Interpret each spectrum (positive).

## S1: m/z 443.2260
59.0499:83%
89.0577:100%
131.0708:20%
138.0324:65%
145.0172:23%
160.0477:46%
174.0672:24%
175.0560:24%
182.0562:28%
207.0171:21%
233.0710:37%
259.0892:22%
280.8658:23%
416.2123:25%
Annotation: Precursor loses HCN to 416.2123. Observed at 11.8 min.

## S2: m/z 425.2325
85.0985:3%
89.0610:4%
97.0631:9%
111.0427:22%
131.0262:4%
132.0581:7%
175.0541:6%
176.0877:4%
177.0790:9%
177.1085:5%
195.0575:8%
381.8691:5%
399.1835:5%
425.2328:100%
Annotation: Unknown. Observed at 11.6 min.

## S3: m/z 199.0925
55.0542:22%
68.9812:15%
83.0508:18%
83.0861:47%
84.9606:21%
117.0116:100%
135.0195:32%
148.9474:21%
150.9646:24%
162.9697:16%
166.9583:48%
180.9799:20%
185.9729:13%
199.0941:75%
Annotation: Unassigned. Observed at 10.1 min.

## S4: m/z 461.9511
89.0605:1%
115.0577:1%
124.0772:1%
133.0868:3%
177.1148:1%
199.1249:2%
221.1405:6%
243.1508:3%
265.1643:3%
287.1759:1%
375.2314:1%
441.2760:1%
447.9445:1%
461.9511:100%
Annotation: Not annotated. Observed at 12.0 min.

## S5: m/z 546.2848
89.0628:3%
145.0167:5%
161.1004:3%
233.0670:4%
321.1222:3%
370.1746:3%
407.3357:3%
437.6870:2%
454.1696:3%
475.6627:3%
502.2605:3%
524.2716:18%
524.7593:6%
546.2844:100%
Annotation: No confident match or formula. Observed at 11.2 min.

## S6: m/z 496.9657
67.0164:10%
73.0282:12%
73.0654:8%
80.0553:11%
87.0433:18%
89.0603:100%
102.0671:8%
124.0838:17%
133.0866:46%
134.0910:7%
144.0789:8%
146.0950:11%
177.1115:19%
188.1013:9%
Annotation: No confident match or formula. Observed at 12.2 min.

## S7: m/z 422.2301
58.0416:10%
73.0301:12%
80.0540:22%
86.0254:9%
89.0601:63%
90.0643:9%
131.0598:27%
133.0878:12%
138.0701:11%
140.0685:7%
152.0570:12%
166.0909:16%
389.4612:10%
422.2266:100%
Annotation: No annotation. Observed at 12.4 min.

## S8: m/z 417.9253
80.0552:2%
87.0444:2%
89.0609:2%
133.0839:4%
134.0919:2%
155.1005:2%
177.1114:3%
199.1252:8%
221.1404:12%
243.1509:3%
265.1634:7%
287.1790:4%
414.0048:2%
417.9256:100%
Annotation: No annotation. Observed at 11.8 min.

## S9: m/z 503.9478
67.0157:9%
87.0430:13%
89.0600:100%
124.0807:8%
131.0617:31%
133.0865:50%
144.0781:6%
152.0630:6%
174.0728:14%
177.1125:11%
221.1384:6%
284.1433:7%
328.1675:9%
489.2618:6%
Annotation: Unassigned. Observed at 12.1 min.

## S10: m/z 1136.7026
87.0448:25% <C4H7O2+>
89.0591:51% <C4H9O2+>
131.0712:7% <C6H11O3+>
133.0865:100% <C6H13O3+>
167.0862:6% <C13H11+>
175.0986:13% <C8H15O4+>
177.1120:34% <C8H17O4+>
221.1393:13% <C10H21O5+>
265.1670:14% <C12H25O6+>
353.2178:6% <C16H33O8+>
397.2447:8% <C18H37O9+>
887.2831:5%
1119.6703:9% <C50H103O26+ (NH3 lost)>
1136.7017:14% <precursor>
Annotation: Ion C50H106NO26+, likely [M+NH4]+ of C50H102O26; structure open. Class: Organooxygen compounds. (p = 0.74). Observed at 11.4 min.
Candidates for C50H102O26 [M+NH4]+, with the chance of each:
39% OCCOCCOCCOCCOCCOCCOCCOCCOCCOCCOCCOCCOCCOCCOCCOCCOCCOCCOCCOCCOCCOCCOCCOCCOCCO
61% something else

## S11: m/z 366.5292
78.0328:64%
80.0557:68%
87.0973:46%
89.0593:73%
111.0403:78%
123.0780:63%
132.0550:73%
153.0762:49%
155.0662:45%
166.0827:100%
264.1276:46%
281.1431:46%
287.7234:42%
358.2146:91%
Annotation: No confident match or formula. Observed at 11.3 min.

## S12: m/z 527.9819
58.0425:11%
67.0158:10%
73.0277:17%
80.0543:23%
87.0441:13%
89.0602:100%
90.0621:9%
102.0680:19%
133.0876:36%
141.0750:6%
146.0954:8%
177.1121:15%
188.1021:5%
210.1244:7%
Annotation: No annotation. Observed at 12.4 min.

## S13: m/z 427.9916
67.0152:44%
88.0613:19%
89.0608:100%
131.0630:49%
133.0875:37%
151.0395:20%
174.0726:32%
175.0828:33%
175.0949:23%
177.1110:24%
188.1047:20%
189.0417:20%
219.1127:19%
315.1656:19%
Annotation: Unassigned. Observed at 12.5 min.

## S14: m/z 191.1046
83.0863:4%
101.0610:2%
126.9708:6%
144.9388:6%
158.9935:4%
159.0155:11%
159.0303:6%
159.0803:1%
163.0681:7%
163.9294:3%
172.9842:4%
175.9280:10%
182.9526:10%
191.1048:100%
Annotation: No annotation. Observed at 10.2 min.

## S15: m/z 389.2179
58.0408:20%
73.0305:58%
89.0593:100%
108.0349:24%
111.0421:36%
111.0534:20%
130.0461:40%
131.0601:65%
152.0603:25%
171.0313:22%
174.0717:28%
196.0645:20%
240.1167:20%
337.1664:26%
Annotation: Unknown. Observed at 12.2 min.

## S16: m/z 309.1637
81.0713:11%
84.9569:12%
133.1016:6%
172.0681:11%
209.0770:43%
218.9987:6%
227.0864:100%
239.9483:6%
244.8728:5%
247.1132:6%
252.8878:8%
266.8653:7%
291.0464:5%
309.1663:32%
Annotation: Unassigned. Observed at 10.7 min.

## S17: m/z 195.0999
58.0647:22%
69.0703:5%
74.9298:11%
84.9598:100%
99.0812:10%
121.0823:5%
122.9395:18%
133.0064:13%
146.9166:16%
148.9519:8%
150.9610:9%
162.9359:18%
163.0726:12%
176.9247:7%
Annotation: Precursor loses CH4O to 163.0726. Observed at 10.7 min.

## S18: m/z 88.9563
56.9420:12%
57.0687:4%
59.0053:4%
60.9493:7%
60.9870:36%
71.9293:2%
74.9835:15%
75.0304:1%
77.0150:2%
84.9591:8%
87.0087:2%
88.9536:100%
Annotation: Reads as inorganic or metal-containing ion. (p = 0.80). Observed at 10.3 min.

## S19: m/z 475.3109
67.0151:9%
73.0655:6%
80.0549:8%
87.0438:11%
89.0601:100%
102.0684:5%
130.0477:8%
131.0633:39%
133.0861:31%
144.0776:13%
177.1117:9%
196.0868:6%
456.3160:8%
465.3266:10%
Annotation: Unknown. Observed at 12.0 min.

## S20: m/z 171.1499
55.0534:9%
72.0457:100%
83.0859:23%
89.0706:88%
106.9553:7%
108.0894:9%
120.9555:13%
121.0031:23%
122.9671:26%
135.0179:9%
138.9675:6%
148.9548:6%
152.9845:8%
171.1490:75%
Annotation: Ranked ion formulas (unconfirmed): C9H19N2O+ (39% of fragment height). Observed at 10.2 min.

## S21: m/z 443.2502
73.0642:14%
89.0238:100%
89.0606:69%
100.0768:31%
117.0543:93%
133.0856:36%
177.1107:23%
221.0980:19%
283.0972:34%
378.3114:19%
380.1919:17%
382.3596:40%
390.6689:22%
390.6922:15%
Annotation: Not annotated. Observed at 10.2 min.

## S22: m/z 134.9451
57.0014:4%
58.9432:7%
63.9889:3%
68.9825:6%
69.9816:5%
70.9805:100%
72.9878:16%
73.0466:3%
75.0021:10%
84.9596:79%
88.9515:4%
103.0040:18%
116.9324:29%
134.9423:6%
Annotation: Reads as inorganic or metal-containing ion. (p = 0.80). Observed at 10.0 min.

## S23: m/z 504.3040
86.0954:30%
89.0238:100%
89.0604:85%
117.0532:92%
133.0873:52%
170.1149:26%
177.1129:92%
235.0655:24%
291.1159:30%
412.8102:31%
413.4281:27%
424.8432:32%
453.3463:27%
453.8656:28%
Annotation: Ion formula probably C21H46NO12+. The call may need more than this one scan. Observed at 10.5 min.

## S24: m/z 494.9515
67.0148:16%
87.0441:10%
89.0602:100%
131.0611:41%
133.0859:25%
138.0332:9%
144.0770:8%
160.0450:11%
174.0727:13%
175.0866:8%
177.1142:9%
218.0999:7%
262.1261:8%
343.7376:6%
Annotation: Not annotated. Observed at 12.1 min.

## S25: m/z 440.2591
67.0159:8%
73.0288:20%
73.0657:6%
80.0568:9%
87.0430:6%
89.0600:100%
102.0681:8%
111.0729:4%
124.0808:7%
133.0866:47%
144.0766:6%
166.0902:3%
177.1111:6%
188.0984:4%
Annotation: Not annotated. Observed at 11.8 min.

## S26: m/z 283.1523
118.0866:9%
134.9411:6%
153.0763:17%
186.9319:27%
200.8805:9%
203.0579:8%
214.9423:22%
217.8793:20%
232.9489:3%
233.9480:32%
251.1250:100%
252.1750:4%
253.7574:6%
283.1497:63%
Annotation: Precursor loses CH4O to 251.1250. Observed at 11.6 min.

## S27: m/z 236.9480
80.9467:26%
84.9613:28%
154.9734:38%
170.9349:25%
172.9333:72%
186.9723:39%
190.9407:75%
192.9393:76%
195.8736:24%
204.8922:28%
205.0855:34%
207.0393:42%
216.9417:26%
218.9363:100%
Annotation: Ion C6H3Cl2N2O4+, likely [M+H]+ of C6H2Cl2N2O4; structure open. Much of the strong signal is not assigned to this ion. Observed at 10.9 min.

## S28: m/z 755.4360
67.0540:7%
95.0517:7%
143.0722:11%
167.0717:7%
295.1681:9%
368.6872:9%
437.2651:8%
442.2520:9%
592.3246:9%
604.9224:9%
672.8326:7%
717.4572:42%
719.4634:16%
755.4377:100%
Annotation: Precursor loses HCl to 719.4634. Observed at 11.2 min.

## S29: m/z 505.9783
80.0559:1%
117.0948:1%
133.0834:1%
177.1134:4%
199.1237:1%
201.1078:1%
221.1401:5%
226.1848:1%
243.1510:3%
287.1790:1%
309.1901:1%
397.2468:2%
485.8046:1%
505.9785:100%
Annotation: Unknown. Observed at 12.3 min.

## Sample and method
Source: Mus musculus
Instrument: 6545 Q-TOF LC/MS
Extract: chloroform-methanol-water (1:3:1)
Latitude and longitude as deposited: 40.00 N, 83.02 W
Health: ARDS
Material: bronchoalveolar lavage fluid
Treatment: ARDS, sham treatment
Study: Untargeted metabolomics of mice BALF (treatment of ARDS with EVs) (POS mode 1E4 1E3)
Keywords: BALF, Mouse, ARDS, lung inflammation, Extracellular vesicles
